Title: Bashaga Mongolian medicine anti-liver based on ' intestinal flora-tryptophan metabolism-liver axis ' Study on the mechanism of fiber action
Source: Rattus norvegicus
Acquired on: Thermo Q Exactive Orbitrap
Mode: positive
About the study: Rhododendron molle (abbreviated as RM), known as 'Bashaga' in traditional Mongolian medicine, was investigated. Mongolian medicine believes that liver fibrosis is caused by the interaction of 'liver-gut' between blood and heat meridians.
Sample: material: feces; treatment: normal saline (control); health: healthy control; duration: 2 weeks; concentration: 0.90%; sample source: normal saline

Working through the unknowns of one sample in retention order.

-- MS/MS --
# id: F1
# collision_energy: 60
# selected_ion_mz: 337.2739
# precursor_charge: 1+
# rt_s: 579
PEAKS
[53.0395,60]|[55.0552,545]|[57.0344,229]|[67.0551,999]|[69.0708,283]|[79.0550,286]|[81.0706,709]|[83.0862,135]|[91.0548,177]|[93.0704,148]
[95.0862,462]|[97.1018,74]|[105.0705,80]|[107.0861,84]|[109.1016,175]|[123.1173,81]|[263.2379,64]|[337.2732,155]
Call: Probably MG 18:2, C21H38O4, as [M+H-H2O]+.
Peak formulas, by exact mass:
  53.0395: C4H5+
  55.0552: C4H7+
  57.0344: C3H5O+
  67.0551: C5H7+
  69.0708: C5H9+
  79.0550: C6H7+
  81.0706: C6H9+
  83.0862: C6H11+
  91.0548: C7H7+
  93.0704: C7H9+
  95.0862: C7H11+
  97.1018: C7H13+
  105.0705: C8H9+
  107.0861: C8H11+
  109.1016: C8H13+
  123.1173: C9H15+
  263.2379: C18H31O+ (loss of C3H6O2)
  337.2732: precursor

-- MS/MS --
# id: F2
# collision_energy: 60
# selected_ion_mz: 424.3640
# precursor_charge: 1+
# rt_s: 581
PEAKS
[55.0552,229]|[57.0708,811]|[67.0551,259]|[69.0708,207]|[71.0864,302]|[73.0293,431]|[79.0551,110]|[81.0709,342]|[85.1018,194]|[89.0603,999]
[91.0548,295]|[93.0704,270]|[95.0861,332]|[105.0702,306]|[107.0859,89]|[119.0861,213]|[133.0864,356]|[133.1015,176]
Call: Tentatively Laureth-5, CCCCCCCCCCCCOCCOCCOCCOCCOCCO or a related isomer (C22H46O6, [M+NH4]+).
Structure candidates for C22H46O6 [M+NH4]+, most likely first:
  Laureth-5, CCCCCCCCCCCCOCCOCCOCCOCCOCCO (47%)
  something else (53%)
Peak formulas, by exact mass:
  55.0552: C4H7+
  57.0708: C4H9+
  67.0551: C5H7+
  69.0708: C5H9+
  71.0864: C5H11+
  73.0293: C3H5O2+
  79.0551: C6H7+
  81.0709: C6H9+
  85.1018: C6H13+
  91.0548: C7H7+
  93.0704: C7H9+
  95.0861: C7H11+
  105.0702: C8H9+
  107.0859: C8H11+
  119.0861: C9H11+
  133.1015: C10H13+

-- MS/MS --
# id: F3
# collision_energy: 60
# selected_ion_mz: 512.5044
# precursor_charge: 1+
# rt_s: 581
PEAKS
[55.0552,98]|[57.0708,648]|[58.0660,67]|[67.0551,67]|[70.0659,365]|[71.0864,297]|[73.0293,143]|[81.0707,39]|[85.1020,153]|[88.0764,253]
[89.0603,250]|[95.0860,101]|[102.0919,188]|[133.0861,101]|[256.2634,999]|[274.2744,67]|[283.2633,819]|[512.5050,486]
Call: Composition C32H66NO3+; not identified further.
Peak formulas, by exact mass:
  55.0552: C4H7+
  57.0708: C4H9+
  67.0551: C5H7+
  71.0864: C5H11+
  73.0293: C3H5O2+
  85.1020: C6H13+
  95.0860: C7H11+
  512.5050: precursor

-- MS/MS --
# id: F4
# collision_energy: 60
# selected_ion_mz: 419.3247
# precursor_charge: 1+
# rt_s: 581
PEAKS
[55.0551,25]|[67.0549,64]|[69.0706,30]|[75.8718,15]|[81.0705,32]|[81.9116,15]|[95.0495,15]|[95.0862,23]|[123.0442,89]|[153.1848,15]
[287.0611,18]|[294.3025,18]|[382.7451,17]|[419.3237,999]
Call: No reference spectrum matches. Formula: undetermined. Small ions: 123.0442 C7H7O2+, 95.0862 C7H11+, 95.0495 C6H7O+, 81.0705 C6H9+, 69.0706 C5H9+, 67.0549 C5H7+.

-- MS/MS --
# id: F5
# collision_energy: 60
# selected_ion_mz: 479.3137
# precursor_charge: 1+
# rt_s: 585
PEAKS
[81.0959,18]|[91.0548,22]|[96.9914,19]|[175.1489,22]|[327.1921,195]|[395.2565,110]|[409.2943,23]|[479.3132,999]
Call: Composition C29H44NaO4+; not identified further. A better scan would help confirm this.

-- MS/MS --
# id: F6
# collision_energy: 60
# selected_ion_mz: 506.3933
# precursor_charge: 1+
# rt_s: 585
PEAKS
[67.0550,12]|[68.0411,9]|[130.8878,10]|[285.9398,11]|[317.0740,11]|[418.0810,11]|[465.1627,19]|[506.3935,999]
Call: Ion formula probably C27H53N3NaO4+. A better scan would help confirm this.

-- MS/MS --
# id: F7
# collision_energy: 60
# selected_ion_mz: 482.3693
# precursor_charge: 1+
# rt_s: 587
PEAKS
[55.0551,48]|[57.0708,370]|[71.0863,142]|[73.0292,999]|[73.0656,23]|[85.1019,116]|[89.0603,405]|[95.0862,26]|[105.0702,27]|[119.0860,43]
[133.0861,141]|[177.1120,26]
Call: Ion formula probably C24H52NO8+.
Peak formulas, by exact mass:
  55.0551: C4H7+
  57.0708: C4H9+
  71.0863: C5H11+
  73.0292: C3H5O2+
  85.1019: C6H13+
  89.0603: C4H9O2+
  119.0860: C9H11+
  133.0861: C6H13O3+

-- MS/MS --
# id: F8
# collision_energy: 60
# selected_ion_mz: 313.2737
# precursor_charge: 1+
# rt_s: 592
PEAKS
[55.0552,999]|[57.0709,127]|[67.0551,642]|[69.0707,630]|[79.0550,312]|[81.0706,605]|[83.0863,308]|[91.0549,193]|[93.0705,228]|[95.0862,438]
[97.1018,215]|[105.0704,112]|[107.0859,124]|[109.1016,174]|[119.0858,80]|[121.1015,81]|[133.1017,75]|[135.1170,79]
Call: Tentatively the lipid FA 18:1;O methyl ester (C19H36O3, [M+H]+).
Peak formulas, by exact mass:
  55.0552: C4H7+
  57.0709: C4H9+
  67.0551: C5H7+
  69.0707: C5H9+
  79.0550: C6H7+
  81.0706: C6H9+
  83.0863: C6H11+
  91.0549: C7H7+
  93.0705: C7H9+
  95.0862: C7H11+
  97.1018: C7H13+
  105.0704: C8H9+
  107.0859: C8H11+
  109.1016: C8H13+
  119.0858: C9H11+
  121.1015: C9H13+
  133.1017: C10H13+
  135.1170: C10H15+
